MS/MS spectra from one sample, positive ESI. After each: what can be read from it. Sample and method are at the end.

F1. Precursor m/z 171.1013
strong (>30%): 125.096 [C8H13O+ (loss of CH2O2)] 97.100 [C7H13+ (loss of C2H2O3)] 171.103 153.091 107.084 [C8H11+ (loss of CH2O2 + H2O)]
medium (5-30%): 98.106 83.049 [C5H7O+ (loss of C4H8O2)] 83.085 [C6H11+ (loss of C3H4O3)] 157.077 94.908 126.098 111.042 99.050 135.075
-> The ion is C9H15O3+. A better scan would help confirm this. Retention time: 3.2 min.

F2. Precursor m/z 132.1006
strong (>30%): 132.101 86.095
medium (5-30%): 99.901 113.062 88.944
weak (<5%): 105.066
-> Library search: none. No confident formula. Neutral losses: CH2O2 to 86.095. Small ions: 86.095 C5H12N+. Possible markers: 86.095 (leucine or isoleucine immonium). Retention time: 4.3 min.

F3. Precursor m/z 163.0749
strong (>30%): 163.075 [precursor] 105.032 [C7H5O+ (loss of C3H6O)]
medium (5-30%): 102.970 103.051 106.033 127.092 99.062 159.857 136.078
weak (<5%): 147.043 [C9H7O2+ (loss of CH4)]
-> The ion is C10H11O2+. A better scan would help confirm this. Retention time: 4.0 min.
Ranked candidates: Allyl benzoate, C=CCOC(=O)c1ccccc1 as [M+H]+: 30%; Benzoylacetone, CC(=O)CC(=O)c1ccccc1 as [M+H]+: 9%; 3-hydroxypropyl benzoate, O=C(OCCCO)c1ccccc1 as [M+H-H2O]+: 5%; other: 56%

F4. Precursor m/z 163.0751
strong (>30%): 163.075 [precursor] 105.033 [C7H5O+ (loss of C3H6O)]
weak (<5%): 106.038 80.055 156.047 120.086 133.103 76.983 107.038 160.141 150.996 131.049 [C9H7O+ (loss of CH4O)] 82.088 145.106
-> Ion formula probably C10H11O2+. Possibly formed in the source. Retention time: 4.1 min.

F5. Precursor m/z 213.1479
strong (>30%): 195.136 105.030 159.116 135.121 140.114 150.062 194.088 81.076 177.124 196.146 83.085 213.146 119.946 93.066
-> The ion is C12H21O3+. A better scan would help confirm this. Some main peaks are unassigned, so the spectrum may be mixed. Retention time: 4.3 min.

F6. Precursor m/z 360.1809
strong (>30%): 163.074 [C10H11O2+]
medium (5-30%): 105.032 164.078 181.050 [C9H9O4+] 153.096 324.218 326.238 358.260 358.217 305.167 323.181 327.213 307.192 325.198
-> Ion formula probably C20H26NO5+. Retention time: 3.9 min.

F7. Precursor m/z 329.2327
strong (>30%): 149.059 [C9H9O2+] 211.132 [C12H19O3+] 311.219 [C18H31O4+ (loss of H2O)] 293.209 [C18H29O3+ (loss of 2 H2O)]
medium (5-30%): 193.121 212.136 275.200 [C18H27O2+ (loss of 3 H2O)] 125.096 [C8H13O+] 294.211 149.092 189.111 [C9H17O4+] 157.125 158.130 167.104
-> The ion is C18H33O5+. A better scan would help confirm this. Retention time: 4.5 min.

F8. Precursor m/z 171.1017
strong (>30%): 125.095 [C8H13O+ (loss of CH2O2)] 97.099 83.084 [C6H11+ (loss of C3H4O3)]
medium (5-30%): 171.101 [precursor] 107.084 153.089 [C9H13O2+ (loss of H2O)] 126.098 98.103 81.068 143.103 135.078 85.063
weak (<5%): 105.072 108.088
-> The ion is C9H15O3+. A better scan would help confirm this. Retention time: 3.1 min.
Ranked candidates for C9H14O3 [M+H]+: 3-butyl-3-methyloxolane-2,5-dione, CCCCC1(C)CC(=O)OC1=O: 5%; 3,3,4,4-tetramethyloxane-2,6-dione, CC1(C)CC(=O)OC(=O)C1(C)C: 4%; 3-methyl-3-propyloxane-2,6-dione, CCCC1(C)CCC(=O)OC1=O: 3%; other: 88%

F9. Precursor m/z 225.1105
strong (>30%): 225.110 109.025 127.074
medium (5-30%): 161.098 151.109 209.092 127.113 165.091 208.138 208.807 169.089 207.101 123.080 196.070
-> The ion is C10H18NaO4+. This ion alone may not settle the call. Retention time: 3.6 min.

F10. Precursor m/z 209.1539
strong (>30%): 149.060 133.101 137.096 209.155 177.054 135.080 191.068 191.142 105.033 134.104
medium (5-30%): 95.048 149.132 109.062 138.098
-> The ion is C13H21O2+. Retention time: 3.1 min.

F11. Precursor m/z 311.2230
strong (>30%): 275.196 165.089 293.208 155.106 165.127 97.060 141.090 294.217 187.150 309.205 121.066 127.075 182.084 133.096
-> Ion formula probably C18H31O4+. A better scan would help confirm this. Some main peaks are unassigned, so the spectrum may be mixed. Retention time: 3.5 min.

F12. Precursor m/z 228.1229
strong (>30%): 149.059 [C9H9O2+ from *CCOC(=O)c1ccccc1] 211.096 [C11H15O4+ (loss of NH3)]
medium (5-30%): 105.032 150.062
weak (<5%): 212.100
-> [M+NH4]+ of C11H14O4, probably 2-(2-Hydroxyethoxy)ethyl benzoate, O=C(OCCOCCO)c1ccccc1. Retention time: 3.3 min.
Ranked candidates for C11H14O4 [M+NH4]+: 2-(2-Hydroxyethoxy)ethyl benzoate, O=C(OCCOCCO)c1ccccc1: 81%; other: 19%

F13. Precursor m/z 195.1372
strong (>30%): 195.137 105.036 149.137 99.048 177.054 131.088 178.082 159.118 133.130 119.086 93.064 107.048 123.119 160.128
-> The ion is C12H19O2+. A better scan would help confirm this. Some main peaks are unassigned, so the spectrum may be mixed. Retention time: 4.3 min.

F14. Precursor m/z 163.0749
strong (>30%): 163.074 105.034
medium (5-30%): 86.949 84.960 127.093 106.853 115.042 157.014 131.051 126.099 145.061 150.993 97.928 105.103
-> Ion formula probably C10H11O2+. A better scan would help confirm this. Retention time: 2.8 min.

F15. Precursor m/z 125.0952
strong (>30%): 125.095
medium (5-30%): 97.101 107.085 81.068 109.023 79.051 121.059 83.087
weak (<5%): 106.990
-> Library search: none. No confident formula. Neutral losses: H2O to 107.085, CO to 97.101. Small ions: 107.085 C8H11+, 97.101 C7H13+. Retention time: 2.7 min.

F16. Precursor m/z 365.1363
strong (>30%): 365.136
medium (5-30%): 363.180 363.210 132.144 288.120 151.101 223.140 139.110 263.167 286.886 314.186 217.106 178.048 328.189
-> The ion is C20H22NaO5+. This ion alone may not settle the call. Retention time: 4.0 min.

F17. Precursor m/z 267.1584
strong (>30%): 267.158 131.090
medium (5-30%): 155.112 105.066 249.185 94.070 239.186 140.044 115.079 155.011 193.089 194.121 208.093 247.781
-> Ion formula probably C15H23O4+. A better scan would help confirm this. Some main peaks are unassigned, so the spectrum may be mixed. Retention time: 4.0 min.

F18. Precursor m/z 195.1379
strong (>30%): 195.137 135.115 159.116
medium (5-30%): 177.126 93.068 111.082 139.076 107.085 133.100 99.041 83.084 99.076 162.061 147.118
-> The ion is C12H19O2+. Retention time: 4.3 min.

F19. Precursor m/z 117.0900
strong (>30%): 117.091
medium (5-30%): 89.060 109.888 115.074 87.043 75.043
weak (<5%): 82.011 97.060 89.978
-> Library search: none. No confident formula. Neutral losses: C3H6 to 75.043. Small ions: 89.060 C4H9O2+, 87.043 C4H7O2+, 75.043 C3H7O2+. Possible markers: 89.060 (polyethylene glycol unit). Retention time: 3.5 min.

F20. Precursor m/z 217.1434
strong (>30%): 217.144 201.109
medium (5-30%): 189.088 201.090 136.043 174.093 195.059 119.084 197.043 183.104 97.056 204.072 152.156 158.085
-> Ion formula probably C11H21O4+. A better scan would help confirm this. Some main peaks are unassigned, so the spectrum may be mixed. Retention time: 2.7 min.

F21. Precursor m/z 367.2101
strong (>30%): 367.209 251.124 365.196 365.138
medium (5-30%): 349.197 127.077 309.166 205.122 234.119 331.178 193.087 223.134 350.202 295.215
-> Ion formula probably C18H32NaO6+. A better scan would help confirm this. Retention time: 3.5 min.

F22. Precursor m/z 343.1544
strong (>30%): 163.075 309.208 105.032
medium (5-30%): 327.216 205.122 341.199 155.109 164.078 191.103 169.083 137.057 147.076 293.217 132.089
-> Tentatively Di(propylene glycol) dibenzoate, CC(COCC(C)OC(=O)c1ccccc1)OC(=O)c1ccccc1 or a related isomer (C20H22O5, [M+H]+). Some main peaks are unassigned, so the spectrum may be mixed. Retention time: 4.1 min.

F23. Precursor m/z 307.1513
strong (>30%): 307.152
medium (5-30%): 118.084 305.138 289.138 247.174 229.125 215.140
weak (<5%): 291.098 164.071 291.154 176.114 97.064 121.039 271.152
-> Ion formula probably C15H24NaO5+. This ion alone may not settle the call. Retention time: 3.1 min.

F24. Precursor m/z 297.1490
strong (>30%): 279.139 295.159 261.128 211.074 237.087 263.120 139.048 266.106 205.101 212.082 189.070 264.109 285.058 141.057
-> Ion formula probably C19H21O3+. Some main peaks are unassigned, so the spectrum may be mixed. Retention time: 2.9 min.

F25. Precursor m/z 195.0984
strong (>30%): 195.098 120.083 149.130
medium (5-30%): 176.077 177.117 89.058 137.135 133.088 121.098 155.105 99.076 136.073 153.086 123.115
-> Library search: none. No confident formula. Neutral losses: C2H2O to 153.086, C2H2O3 to 121.098. Retention time: 3.4 min.

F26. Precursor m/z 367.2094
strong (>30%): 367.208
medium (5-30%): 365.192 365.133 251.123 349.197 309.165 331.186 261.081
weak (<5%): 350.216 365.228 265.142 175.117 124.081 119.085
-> Ion formula probably C18H32NaO6+. Retention time: 3.4 min.

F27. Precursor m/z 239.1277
strong (>30%): 163.075 [C10H11O2+ (loss of C3H8O2)] 105.032
medium (5-30%): 164.079 239.131
weak (<5%): 199.071 181.154 95.081 97.100 106.039 198.088 110.064 197.010 143.109 162.208
-> C13H19O4+; most likely C13H18O4 as [M+H]+. No structure assigned. A better scan would help confirm this. Retention time: 4.0 min.
Ranked candidates for C13H18O4 [M+H]+: 1-(2-hydroxypropoxy)propan-2-yl benzoate, CC(O)COCC(C)OC(=O)c1ccccc1: 30%; 3-(3-hydroxypropoxy)propyl benzoate, O=C(OCCCOCCCO)c1ccccc1: 11%; 2-(2-hydroxypropoxy)propyl benzoate, CC(O)COC(C)COC(=O)c1ccccc1: 5%; 1-(1-hydroxypropan-2-yloxy)propan-2-yl benzoate, CC(CO)OCC(C)OC(=O)c1ccccc1: 5%; 2-(1-hydroxypropan-2-yloxy)propyl benzoate, CC(CO)OC(C)COC(=O)c1ccccc1: 3%; other: 46%

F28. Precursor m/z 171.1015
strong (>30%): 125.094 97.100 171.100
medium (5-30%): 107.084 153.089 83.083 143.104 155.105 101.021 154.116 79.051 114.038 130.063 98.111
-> The ion is C9H15O3+. A better scan would help confirm this. Retention time: 3.2 min.

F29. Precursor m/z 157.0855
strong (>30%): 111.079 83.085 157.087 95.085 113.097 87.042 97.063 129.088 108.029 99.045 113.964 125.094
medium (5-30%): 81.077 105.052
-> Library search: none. No confident formula. Neutral losses: CH2O2 to 111.079, C2H4O2 to 97.063, C2H2O3 to 83.085. Small ions: 99.045 C5H7O2+, 95.085 C7H11+, 83.085 C6H11+. Retention time: 2.7 min.

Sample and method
Organism or sample type: Homo sapiens
MS platform: maXis
Preparation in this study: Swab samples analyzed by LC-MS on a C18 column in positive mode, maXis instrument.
Method: C18 column, positive mode, maXis
Material: skin swab, eye
Dataset: Surferbiome London
Repository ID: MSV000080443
